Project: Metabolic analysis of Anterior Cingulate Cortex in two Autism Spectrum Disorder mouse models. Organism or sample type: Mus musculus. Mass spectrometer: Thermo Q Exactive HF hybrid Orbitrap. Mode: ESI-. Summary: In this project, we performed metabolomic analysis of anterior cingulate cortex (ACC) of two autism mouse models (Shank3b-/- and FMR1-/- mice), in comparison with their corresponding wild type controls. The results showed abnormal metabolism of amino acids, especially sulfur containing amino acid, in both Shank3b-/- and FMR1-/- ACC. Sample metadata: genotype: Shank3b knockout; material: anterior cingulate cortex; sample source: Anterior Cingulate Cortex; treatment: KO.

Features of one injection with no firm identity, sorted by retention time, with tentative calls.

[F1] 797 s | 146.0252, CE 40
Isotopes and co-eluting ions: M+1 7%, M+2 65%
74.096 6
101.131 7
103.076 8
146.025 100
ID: Ion C8H4NO2-, likely [M-H]- of C8H5NO2; structure open.

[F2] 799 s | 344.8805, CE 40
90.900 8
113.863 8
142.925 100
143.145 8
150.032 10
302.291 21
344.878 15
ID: Reads as inorganic or metal-containing ion. This scan alone may not settle the call. The spectrum may be mixed.

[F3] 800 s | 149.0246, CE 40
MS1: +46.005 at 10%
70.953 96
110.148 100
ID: The ion is C8H5O3-. This scan alone may not settle the call. Much of the strong signal is not assigned to this ion.

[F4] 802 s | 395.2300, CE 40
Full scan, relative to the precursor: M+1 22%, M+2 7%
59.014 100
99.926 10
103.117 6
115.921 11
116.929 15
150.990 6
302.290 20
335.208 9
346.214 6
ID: Ranked ion formulas (unconfirmed): C18H35O9- (37% of fragment height). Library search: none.

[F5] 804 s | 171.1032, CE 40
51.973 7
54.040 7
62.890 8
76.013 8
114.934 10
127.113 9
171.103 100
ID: Best ion formula, uncertain: C9H15O3-. The spectrum may be mixed.

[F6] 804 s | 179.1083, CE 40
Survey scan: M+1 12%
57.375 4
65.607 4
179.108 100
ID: Best ion formula, uncertain: C11H15O2-. This scan alone may not settle the call.

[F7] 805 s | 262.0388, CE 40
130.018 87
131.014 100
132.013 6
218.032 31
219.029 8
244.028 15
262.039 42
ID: Reads as metal adduct ion.

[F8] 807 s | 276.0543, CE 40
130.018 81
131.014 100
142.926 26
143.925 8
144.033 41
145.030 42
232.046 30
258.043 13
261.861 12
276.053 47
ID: Neutral losses: H2O to 258.043. Ranked ion formulas (unconfirmed): C13H11ClN3O2- (61% of fragment height). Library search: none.

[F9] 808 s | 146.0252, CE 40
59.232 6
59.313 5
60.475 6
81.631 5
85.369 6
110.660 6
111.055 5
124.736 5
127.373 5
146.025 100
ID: Best ion formula, uncertain: C8H4NO2-. This scan alone may not settle the call.

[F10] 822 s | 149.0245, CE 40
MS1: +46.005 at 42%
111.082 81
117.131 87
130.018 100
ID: Best ion formula, uncertain: C8H5O3-. Much of the strong signal is not assigned to this ion.

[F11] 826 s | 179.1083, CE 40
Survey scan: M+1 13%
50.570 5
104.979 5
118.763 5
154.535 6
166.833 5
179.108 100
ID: Best ion formula, uncertain: C11H15O2-. This scan alone may not settle the call.

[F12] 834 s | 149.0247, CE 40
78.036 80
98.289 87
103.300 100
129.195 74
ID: Best ion formula, uncertain: C8H5O3-. This scan alone may not settle the call. Much of the strong signal is not assigned to this ion.

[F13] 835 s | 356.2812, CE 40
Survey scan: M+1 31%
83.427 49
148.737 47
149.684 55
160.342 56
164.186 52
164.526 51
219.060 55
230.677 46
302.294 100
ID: Best ion formula, uncertain: C20H38NO4-. This scan alone may not settle the call. Much of the strong signal is not assigned to this ion.

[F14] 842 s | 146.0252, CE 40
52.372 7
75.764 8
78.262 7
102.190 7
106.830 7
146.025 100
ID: Best ion formula, uncertain: C8H4NO2-. This scan alone may not settle the call.

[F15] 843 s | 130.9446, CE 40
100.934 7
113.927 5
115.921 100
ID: Reads as inorganic or metal-containing ion.

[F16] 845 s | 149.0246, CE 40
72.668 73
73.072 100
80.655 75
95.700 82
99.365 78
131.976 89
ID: Best ion formula, uncertain: C8H5O3-. This scan alone may not settle the call. Much of the strong signal is not assigned to this ion.

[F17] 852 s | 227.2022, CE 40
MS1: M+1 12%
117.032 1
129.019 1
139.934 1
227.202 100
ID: The ion is C14H27O2-.

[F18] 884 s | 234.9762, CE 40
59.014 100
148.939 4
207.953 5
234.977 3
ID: Ranked ion formulas (unconfirmed): C6H4ClN2O6- (71% of fragment height). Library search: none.

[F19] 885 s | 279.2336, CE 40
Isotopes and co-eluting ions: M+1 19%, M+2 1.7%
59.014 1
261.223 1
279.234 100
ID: Probably FA 18:2, C18H32O2, as [M-H]-.
Fragment ions: 59.014 C2H3O2-; 261.223 C18H29O- loss of H2O; 279.234 precursor

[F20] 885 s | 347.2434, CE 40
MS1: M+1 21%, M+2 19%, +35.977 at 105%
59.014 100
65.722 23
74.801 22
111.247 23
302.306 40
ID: Best ion formula, uncertain: C18H35O6-. This scan alone may not settle the call.

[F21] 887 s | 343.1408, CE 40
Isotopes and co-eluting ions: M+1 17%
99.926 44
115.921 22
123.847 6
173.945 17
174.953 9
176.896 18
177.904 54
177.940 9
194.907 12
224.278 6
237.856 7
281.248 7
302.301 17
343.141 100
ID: Reads as metal adduct ion.

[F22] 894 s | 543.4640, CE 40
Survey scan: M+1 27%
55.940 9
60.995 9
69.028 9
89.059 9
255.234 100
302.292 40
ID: Best ion formula, uncertain: C32H63O6-.
Fragment ions: 255.234 C16H31O2-

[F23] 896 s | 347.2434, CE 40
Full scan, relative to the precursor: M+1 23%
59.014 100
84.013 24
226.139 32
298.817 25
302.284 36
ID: Best ion formula, uncertain: C18H35O6-. This scan alone may not settle the call.

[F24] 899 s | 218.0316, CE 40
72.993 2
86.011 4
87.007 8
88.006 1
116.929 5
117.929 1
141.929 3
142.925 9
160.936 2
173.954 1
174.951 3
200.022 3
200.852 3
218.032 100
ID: Reads as inorganic or metal-containing ion. This scan alone may not settle the call.

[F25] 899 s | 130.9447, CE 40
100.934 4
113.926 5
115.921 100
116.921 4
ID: Reads as inorganic or metal-containing ion.

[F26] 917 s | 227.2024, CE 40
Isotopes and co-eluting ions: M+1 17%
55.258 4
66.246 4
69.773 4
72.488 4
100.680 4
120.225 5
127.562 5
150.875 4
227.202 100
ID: The ion is C14H27O2-. This scan alone may not settle the call.

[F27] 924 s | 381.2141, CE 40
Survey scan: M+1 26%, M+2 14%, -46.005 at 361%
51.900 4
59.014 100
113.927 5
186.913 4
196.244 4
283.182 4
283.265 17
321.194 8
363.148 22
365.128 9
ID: Ranked ion formulas (unconfirmed): C17H33O9- (37% of fragment height). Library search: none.

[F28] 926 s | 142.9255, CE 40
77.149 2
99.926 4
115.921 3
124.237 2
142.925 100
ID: Best ion formula, uncertain: C3BrN2-.

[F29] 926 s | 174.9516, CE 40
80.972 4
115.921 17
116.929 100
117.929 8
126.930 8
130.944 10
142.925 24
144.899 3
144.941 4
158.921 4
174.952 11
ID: Reads as inorganic or metal-containing ion.
